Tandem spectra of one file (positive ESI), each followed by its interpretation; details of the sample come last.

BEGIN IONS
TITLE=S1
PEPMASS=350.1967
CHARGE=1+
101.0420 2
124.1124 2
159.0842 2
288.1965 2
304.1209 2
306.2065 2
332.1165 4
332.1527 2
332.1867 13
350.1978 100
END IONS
Low-mass fragments fit 124.1124 C8H14N+. RT 3.0 min.

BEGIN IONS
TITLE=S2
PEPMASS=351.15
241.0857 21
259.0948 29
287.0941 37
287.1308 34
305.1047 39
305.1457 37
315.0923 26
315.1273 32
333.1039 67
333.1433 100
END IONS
Probably not a sample metabolite as such: calcium adduct ion, CaC12H29N3O4S+. RT 3.1 min.

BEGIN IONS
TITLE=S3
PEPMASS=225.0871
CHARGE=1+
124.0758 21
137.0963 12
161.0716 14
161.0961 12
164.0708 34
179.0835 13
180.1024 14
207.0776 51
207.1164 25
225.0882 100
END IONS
Low-mass fragments fit 137.0963 C9H13O+, 124.0758 C7H10NO+. RT 3.1 min.

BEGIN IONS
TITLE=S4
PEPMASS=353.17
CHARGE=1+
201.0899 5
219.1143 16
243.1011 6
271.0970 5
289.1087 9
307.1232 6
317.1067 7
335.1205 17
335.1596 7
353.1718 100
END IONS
No annotation. RT 3.1 min.

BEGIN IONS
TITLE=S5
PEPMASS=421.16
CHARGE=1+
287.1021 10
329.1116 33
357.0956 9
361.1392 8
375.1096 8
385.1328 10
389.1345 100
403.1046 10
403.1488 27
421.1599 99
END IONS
Unassigned. RT 3.1 min.

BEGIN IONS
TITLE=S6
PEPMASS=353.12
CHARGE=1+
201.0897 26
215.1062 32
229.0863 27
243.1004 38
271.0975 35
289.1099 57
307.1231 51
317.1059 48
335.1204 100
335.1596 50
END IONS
Probably not a sample metabolite as such: calcium adduct ion, CaC15H25N2O3S+. RT 3.1 min.

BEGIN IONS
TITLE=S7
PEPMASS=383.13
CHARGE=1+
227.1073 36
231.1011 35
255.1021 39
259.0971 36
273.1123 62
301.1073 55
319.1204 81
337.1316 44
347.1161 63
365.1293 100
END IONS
Probably not a sample metabolite as such: calcium adduct ion, CaC18H28O4Cl+. RT 3.2 min.

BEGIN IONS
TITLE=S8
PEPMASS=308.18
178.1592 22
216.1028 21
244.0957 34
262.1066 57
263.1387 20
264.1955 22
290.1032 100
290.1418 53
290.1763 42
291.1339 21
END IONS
Unassigned. RT 3.2 min.

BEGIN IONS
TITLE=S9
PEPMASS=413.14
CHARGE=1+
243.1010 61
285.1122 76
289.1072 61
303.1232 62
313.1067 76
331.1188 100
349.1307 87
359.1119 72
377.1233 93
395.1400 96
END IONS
Probably not a sample metabolite as such: calcium adduct ion, CaC14H31NO8S+. RT 3.2 min.

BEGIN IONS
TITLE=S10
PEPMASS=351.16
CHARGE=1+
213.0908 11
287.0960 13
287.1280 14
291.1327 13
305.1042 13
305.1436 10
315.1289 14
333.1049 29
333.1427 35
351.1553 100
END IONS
No confident match or formula. RT 3.2 min.

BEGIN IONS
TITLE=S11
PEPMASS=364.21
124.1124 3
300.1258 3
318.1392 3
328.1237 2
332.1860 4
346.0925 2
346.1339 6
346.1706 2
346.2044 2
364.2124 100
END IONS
Low-mass fragments fit 124.1124 C8H14N+. RT 3.2 min.

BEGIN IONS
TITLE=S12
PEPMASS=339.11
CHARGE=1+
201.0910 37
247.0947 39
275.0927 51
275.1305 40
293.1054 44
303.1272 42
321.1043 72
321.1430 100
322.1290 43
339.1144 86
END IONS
Probably not a sample metabolite as such: calcium adduct ion, CaC14H20N4O2Na+. RT 3.2 min.

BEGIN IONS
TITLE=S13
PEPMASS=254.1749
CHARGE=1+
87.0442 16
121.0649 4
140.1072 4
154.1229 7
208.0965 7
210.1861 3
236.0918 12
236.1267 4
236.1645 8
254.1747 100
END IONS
Low-mass fragments fit 154.1229 C9H16NO+, 140.1072 C8H14NO+, 121.0649 C8H9O+, 87.0442 C4H7O2+. RT 3.2 min.

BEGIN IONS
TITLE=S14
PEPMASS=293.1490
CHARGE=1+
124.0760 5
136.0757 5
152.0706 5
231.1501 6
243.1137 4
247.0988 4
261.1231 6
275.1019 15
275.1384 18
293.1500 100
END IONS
Low-mass fragments fit 152.0706 C8H10NO2+, 136.0757 C8H10NO+, 124.0760 C7H10NO+. RT 3.2 min.

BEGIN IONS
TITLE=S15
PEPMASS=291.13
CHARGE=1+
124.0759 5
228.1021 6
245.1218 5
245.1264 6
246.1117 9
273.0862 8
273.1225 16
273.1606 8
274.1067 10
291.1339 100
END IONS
Low-mass fragments fit 124.0759 C7H10NO+. RT 3.2 min.

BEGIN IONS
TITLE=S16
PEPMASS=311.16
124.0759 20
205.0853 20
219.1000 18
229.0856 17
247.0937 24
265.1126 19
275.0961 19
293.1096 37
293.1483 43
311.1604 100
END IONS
Low-mass fragments fit 124.0759 C7H10NO+. RT 3.2 min.

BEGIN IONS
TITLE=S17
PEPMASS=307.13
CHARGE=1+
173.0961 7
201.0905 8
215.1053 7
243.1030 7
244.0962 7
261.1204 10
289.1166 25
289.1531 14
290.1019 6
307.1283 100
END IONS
Unknown. RT 3.2 min.

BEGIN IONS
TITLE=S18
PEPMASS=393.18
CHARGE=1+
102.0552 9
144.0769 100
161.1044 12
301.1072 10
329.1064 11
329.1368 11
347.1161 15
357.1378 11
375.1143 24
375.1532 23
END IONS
Low-mass fragments fit 144.0769 C5H10N3O2+, 102.0552 C4H8NO2+. RT 3.2 min.

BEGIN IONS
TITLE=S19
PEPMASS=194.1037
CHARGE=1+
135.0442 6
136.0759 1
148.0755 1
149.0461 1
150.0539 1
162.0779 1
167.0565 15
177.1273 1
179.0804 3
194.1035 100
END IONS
Reads as siloxane background ion. RT 3.2 min.

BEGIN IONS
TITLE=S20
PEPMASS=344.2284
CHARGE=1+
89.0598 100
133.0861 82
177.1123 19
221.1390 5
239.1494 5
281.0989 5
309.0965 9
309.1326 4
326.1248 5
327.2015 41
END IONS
Low-mass fragments fit 133.0861 C6H13O3+, 89.0598 C4H9O2+. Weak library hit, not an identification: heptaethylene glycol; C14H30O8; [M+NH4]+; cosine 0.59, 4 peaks. RT 3.3 min.

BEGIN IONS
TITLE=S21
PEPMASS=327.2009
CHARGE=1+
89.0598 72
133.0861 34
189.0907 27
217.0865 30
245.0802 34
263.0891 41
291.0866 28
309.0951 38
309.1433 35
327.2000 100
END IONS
Low-mass fragments fit 133.0861 C6H13O3+, 89.0598 C4H9O2+. RT 3.3 min.

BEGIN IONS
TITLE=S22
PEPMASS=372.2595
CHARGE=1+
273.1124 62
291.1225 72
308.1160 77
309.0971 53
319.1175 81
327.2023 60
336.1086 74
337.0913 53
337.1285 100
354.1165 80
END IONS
Unknown. RT 3.3 min.

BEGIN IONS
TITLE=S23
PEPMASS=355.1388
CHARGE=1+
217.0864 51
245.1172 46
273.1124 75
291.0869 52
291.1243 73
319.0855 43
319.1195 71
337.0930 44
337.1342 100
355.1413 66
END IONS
Unassigned. RT 3.3 min.

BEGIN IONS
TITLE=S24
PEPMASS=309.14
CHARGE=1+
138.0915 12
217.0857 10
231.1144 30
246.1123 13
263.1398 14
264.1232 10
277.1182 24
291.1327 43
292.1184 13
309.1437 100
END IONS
Probably not a sample metabolite as such: calcium adduct ion, CaC10H27N3O3S+. RT 3.3 min.

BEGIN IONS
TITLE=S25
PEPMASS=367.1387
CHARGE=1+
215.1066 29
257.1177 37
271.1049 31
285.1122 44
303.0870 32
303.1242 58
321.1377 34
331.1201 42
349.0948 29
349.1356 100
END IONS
Not annotated. RT 3.3 min.

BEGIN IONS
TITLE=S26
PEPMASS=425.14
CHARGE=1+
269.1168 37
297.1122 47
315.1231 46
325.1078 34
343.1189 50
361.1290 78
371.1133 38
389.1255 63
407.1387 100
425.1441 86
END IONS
Probably not a sample metabolite as such: calcium adduct ion, CaC15H31NO8S+. RT 3.3 min.

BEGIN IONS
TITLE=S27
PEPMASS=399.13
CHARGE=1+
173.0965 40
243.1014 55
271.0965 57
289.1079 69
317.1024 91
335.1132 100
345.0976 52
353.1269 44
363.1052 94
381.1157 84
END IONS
Probably not a sample metabolite as such: calcium adduct ion, CaC15H28O8Na+. RT 3.3 min.

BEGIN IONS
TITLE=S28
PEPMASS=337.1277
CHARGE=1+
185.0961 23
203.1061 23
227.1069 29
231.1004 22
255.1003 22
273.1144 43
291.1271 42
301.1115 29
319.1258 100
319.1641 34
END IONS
No confident match or formula. RT 3.3 min.

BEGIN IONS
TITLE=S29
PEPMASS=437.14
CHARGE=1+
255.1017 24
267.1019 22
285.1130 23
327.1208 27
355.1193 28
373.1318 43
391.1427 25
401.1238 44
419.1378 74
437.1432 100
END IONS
Reads as metal adduct ion. RT 3.3 min.

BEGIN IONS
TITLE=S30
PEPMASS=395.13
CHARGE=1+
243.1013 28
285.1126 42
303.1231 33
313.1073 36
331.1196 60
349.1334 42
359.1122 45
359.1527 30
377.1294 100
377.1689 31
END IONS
Not annotated. RT 3.4 min.

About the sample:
Source given for the study: environmental samples
Mass spectrometer: Q Exactive
Extract: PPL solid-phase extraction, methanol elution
Latitude and longitude as deposited: 34.85 N, 121.51 W
Method: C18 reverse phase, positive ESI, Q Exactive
Material: seawater dissolved organic matter
Data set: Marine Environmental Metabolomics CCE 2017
